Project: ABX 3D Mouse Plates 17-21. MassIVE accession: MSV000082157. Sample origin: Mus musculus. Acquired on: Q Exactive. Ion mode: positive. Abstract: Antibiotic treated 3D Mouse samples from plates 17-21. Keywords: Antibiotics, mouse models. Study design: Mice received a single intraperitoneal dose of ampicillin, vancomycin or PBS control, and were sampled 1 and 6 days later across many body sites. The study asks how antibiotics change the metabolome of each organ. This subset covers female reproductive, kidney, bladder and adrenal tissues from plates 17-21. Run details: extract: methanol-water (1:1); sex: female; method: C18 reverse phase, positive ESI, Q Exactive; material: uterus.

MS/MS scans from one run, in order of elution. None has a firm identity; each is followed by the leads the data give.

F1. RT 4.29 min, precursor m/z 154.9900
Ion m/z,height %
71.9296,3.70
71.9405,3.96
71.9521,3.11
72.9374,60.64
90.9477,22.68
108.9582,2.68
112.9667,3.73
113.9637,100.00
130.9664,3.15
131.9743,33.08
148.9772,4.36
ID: Likely inorganic or metal-containing ion.

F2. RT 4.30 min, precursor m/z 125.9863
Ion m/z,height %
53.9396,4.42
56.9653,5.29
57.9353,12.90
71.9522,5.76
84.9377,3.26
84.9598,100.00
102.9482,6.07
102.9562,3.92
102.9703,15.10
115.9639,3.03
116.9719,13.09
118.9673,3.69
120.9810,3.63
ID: Likely inorganic or metal-containing ion.

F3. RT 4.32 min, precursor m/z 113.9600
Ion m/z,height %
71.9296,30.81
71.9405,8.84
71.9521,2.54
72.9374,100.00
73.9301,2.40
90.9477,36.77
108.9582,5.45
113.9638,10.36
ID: Likely inorganic or metal-containing ion.

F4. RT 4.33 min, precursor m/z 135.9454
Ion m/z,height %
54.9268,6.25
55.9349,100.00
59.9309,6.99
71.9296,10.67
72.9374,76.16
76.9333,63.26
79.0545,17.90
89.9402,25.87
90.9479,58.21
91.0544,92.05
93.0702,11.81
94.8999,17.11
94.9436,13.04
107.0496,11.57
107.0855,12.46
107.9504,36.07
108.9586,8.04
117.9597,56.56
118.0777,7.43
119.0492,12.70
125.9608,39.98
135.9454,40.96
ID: Likely inorganic or metal-containing ion.

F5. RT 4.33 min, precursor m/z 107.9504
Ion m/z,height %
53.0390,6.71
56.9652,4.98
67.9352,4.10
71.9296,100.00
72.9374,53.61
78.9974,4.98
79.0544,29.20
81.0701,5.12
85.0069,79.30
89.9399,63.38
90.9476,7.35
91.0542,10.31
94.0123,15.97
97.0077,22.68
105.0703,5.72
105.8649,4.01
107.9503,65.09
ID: Likely inorganic or metal-containing ion.

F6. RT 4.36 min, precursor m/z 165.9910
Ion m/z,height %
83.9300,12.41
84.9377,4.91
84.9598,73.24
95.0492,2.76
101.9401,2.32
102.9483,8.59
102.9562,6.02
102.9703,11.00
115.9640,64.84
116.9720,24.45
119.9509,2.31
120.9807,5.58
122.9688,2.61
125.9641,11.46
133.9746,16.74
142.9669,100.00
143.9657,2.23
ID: Likely inorganic or metal-containing ion.

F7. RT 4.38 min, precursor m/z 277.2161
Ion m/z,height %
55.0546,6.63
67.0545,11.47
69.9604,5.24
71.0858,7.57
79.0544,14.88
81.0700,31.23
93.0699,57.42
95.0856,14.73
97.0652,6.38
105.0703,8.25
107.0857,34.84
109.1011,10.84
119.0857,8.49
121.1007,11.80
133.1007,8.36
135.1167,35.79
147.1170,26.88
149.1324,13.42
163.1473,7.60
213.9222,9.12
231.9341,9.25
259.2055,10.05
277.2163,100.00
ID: Likely the lipid FA 18:3;O (C18H30O3, [M+H-H2O]+).
Peak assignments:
- 277.2163 precursor
- 259.2055 C18H27O+ (H2O lost)
- 163.1473 C12H19+
- 149.1324 C11H17+
- 147.1170 C11H15+
- 135.1167 C10H15+
- 133.1007 C10H13+
- 121.1007 C9H13+
- 119.0857 C9H11+
- 109.1011 C8H13+
- 107.0857 C8H11+
- 105.0703 C8H9+
- 97.0652 C6H9O+
- 95.0856 C7H11+
- 93.0699 C7H9+
- 81.0700 C6H9+
- 79.0544 C6H7+
- 71.0858 C5H11+
- 67.0545 C5H7+
- 55.0546 C4H7+

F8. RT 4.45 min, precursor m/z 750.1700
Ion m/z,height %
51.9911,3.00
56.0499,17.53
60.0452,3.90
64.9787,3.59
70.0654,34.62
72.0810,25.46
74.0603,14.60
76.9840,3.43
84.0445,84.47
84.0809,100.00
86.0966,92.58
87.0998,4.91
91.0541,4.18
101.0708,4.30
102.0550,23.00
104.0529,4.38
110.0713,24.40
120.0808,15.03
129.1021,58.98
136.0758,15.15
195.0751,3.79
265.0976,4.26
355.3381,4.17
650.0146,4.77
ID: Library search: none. Formula: undetermined. By mass alone: 136.0758 C8H10NO+, 129.1021 C6H13N2O+, 120.0808 C8H10N+, 110.0713 C5H8N3+, 102.0550 C4H8NO2+, 86.0966 C5H12N+, 84.0809 C5H10N+, 84.0445 C4H6NO+, 74.0603 C3H8NO+, 72.0810 C4H10N+, 70.0654 C4H8N+, 56.0499 C3H6N+. Commonly read as 136.0758 (tyrosine immonium), 120.0808 (phenylalanine immonium), 110.0713 (histidine immonium), though other structures fit.
